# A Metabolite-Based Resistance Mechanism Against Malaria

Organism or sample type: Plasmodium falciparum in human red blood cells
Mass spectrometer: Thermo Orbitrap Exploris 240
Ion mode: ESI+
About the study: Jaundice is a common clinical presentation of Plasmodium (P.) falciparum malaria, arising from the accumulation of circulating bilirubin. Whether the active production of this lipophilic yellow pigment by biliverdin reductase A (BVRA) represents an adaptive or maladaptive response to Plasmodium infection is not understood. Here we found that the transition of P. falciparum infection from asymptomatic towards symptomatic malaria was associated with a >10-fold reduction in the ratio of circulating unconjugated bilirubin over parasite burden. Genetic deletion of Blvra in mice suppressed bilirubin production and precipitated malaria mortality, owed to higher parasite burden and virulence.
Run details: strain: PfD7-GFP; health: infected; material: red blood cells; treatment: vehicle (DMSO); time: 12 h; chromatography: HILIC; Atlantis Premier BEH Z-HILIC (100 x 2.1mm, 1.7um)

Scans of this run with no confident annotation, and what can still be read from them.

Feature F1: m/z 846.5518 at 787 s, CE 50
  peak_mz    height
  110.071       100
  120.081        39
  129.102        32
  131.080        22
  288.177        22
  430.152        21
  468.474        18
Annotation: By mass alone: 129.102 C6H13N2O+, 120.081 C8H10N+, 110.071 C5H8N3+. Formula: undetermined. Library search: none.

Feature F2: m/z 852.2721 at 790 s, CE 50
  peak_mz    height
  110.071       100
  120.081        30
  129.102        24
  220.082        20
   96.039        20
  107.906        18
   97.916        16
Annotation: By mass alone: 129.102 C6H13N2O+, 120.081 C8H10N+, 110.071 C5H8N3+. Formula: undetermined. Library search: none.

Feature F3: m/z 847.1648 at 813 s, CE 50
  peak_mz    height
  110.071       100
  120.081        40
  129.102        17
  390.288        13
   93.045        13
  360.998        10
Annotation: By mass alone: 129.102 C6H13N2O+, 120.081 C8H10N+, 110.071 C5H8N3+, 93.045 C5H5N2+. Formula: undetermined. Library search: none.

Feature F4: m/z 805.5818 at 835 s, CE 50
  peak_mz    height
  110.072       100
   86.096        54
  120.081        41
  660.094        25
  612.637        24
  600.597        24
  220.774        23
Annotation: By mass alone: 110.072 C5H8N3+, 86.096 C5H12N+. Formula: undetermined. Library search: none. The spectrum may be mixed.

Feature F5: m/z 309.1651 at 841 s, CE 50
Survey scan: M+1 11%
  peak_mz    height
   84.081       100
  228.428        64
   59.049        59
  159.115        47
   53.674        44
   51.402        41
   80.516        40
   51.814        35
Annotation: Ion formula C12H25N2O7+; adduct and structure open. A better scan would help confirm this. Much of the strong signal is not assigned to this ion.

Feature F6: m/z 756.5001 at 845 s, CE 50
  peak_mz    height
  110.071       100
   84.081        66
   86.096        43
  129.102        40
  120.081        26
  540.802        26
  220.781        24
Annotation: By mass alone: 129.102 C6H13N2O+, 110.071 C5H8N3+, 86.096 C5H12N+, 84.081 C5H10N+. Formula: undetermined. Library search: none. The spectrum may be mixed.

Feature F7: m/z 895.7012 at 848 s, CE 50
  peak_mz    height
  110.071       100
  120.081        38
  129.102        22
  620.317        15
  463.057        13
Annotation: By mass alone: 129.102 C6H13N2O+, 120.081 C8H10N+, 110.071 C5H8N3+. Formula: undetermined. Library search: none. The spectrum may be mixed.

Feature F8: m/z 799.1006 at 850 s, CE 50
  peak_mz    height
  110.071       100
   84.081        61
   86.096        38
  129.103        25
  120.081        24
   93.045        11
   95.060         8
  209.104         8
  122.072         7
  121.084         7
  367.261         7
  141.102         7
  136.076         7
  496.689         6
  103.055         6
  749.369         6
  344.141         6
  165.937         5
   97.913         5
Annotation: By mass alone: 141.102 C7H13N2O+, 136.076 C8H10NO+, 129.103 C6H13N2O+, 120.081 C8H10N+, 110.071 C5H8N3+, 95.060 C5H7N2+, 93.045 C5H5N2+, 86.096 C5H12N+, 84.081 C5H10N+. Formula: undetermined. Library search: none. The spectrum may be mixed.

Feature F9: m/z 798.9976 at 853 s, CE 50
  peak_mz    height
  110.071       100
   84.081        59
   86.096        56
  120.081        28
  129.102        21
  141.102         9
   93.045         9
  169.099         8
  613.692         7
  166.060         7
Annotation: By mass alone: 141.102 C7H13N2O+, 129.102 C6H13N2O+, 120.081 C8H10N+, 110.071 C5H8N3+, 93.045 C5H5N2+, 86.096 C5H12N+, 84.081 C5H10N+. Formula: undetermined. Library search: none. The spectrum may be mixed.

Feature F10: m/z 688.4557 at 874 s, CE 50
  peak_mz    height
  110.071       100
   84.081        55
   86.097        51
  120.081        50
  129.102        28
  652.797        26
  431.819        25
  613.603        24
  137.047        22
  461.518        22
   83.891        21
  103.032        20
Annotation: Ranked ion formulas (unconfirmed): C35H66N3O8S+ (66% of fragment height). Assuming C35H66N3O8S+: fragment formulas: 129.102 C6H13N2O+, 120.081 C8H10N+, 110.071 C5H8N3+, 103.032 C3H7N2S+, 86.097 C5H12N+, 84.081 C5H10N+. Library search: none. The spectrum may be mixed.

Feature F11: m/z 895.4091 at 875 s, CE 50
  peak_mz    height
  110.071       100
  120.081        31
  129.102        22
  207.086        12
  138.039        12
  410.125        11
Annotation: By mass alone: 129.102 C6H13N2O+, 120.081 C8H10N+, 110.071 C5H8N3+. Formula: undetermined. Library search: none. The spectrum may be mixed.

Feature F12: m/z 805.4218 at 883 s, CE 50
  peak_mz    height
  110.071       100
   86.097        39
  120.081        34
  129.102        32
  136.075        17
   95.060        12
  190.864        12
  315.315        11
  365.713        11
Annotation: By mass alone: 129.102 C6H13N2O+, 110.071 C5H8N3+, 95.060 C5H7N2+, 86.097 C5H12N+. Formula: undetermined. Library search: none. The spectrum may be mixed.

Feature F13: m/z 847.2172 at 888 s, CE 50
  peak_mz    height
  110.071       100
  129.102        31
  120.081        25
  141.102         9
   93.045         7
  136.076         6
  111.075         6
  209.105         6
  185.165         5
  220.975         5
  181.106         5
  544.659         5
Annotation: By mass alone: 141.102 C7H13N2O+, 136.076 C8H10NO+, 129.102 C6H13N2O+, 120.081 C8H10N+, 110.071 C5H8N3+. Formula: undetermined. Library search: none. The spectrum may be mixed.

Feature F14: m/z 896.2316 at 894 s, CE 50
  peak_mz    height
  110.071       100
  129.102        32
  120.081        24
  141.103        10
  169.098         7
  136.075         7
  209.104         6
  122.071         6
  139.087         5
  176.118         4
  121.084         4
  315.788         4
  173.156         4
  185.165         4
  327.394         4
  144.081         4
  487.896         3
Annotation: By mass alone: 136.075 C8H10NO+, 129.102 C6H13N2O+, 120.081 C8H10N+, 110.071 C5H8N3+. Formula: undetermined. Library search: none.

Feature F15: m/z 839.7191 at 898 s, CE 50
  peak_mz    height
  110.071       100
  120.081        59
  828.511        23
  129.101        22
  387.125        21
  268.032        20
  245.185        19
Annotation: By mass alone: 120.081 C8H10N+, 110.071 C5H8N3+. Formula: undetermined. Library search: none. The spectrum may be mixed.

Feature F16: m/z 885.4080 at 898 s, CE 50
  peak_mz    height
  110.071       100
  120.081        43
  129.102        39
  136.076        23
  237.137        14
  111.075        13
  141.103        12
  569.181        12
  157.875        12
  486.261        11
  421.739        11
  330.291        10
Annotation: By mass alone: 136.076 C8H10NO+, 129.102 C6H13N2O+, 120.081 C8H10N+, 110.071 C5H8N3+. Formula: undetermined. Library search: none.
